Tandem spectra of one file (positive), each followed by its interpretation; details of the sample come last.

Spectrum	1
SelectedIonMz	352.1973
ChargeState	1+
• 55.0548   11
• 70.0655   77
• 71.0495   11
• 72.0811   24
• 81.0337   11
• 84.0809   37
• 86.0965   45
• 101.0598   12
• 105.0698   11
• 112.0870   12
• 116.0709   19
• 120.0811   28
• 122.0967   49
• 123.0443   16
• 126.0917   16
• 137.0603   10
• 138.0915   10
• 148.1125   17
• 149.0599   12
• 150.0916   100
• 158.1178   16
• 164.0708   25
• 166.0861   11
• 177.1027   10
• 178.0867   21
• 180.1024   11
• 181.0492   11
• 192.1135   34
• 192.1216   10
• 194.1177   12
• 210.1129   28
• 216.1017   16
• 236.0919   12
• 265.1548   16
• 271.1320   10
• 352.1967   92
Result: Fragments with one fitting formula: 158.1178 C8H16NO2+, 150.0916 C9H12NO+, 148.1125 C10H14N+, 138.0915 C8H12NO+, 137.0603 C8H9O2+, 126.0917 C7H12NO+, 123.0443 C7H7O2+, 122.0967 C8H12N+, 120.0811 C8H10N+, 116.0709 C5H10NO2+, 112.0870 C5H10N3+, 105.0698 C8H9+, 101.0598 C5H9O2+, 86.0965 C5H12N+, 84.0809 C5H10N+, 81.0337 C5H5O+, 72.0811 C4H10N+, 71.0495 C4H7O+, 70.0655 C4H8N+, 55.0548 C4H7+. Ranked ion formulas (unconfirmed): C15H30NO8+, score 0.12. Observed at 162 s.

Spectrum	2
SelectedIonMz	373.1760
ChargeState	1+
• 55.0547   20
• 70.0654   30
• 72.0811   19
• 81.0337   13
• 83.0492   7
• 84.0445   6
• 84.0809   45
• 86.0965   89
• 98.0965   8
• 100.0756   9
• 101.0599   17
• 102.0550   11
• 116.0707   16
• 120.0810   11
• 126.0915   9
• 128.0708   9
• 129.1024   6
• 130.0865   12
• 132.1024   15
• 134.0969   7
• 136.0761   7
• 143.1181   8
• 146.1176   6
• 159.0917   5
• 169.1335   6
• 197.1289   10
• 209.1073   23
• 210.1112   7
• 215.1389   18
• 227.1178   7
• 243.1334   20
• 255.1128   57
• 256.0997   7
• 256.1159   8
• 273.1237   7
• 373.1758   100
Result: Ranked ion formulas (unconfirmed): C20H25N2O5+, score 0.81. The first would be C20H24N2O5 as [M+H]+. Under C20H25N2O5+: assigned ions: 273.1237 C15H17N2O3+, 255.1128 C15H15N2O2+, 243.1334 C11H19N2O4+, 227.1178 C14H15N2O+, 215.1389 C10H19N2O3+, 209.1073 C14H13N2+, 197.1289 C10H17N2O2+, 169.1335 C9H17N2O+, 159.0917 C10H11N2+, 146.1176 C7H16NO2+, 143.1181 C7H15N2O+, 136.0761 C8H10NO+, 134.0969 C9H12N+, 132.1024 C6H14NO2+, 130.0865 C6H12NO2+, 129.1024 C6H13N2O+, 128.0708 C6H10NO2+, 126.0915 C7H12NO+, 120.0810 C8H10N+, 116.0707 C5H10NO2+, 102.0550 C4H8NO2+, 101.0599 C5H9O2+, 100.0756 C5H10NO+, 98.0965 C6H12N+, 86.0965 C5H12N+, 84.0809 C5H10N+, 84.0445 C4H6NO+, 83.0492 C5H7O+, 81.0337 C5H5O+, 72.0811 C4H10N+, 70.0654 C4H8N+, 55.0547 C4H7+. Observed at 163 s.

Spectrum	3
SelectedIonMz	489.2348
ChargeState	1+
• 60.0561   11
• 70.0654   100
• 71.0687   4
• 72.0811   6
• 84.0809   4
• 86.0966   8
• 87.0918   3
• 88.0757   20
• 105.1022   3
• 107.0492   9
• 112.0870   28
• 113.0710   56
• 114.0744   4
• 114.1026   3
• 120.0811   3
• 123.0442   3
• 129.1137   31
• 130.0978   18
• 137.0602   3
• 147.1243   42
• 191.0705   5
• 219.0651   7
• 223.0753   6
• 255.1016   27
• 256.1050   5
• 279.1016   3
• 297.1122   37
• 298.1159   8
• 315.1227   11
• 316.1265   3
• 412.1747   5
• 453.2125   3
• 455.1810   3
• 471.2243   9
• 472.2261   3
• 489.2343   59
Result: Likely formula C24H32N4O7 ([M+H]+, ion C24H33N4O7+). Confidence 0.87. Observed at 165 s.
Peak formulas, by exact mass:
489.2343 precursor
471.2243 C24H31N4O6+ (H2O lost)
315.1227 C18H19O5+
297.1122 C18H17O4+
255.1016 C16H15O3+
223.0753 C15H11O2+
219.0651 C12H11O4+
191.0705 C11H11O3+
147.1243 C5H15N4O+
130.0978 C5H12N3O+
129.1137 C5H13N4+
113.0710 C5H9N2O+
112.0870 C5H10N3+
107.0492 C7H7O+
88.0757 C4H10NO+
86.0966 C5H12N+
72.0811 C4H10N+
70.0654 C4H8N+

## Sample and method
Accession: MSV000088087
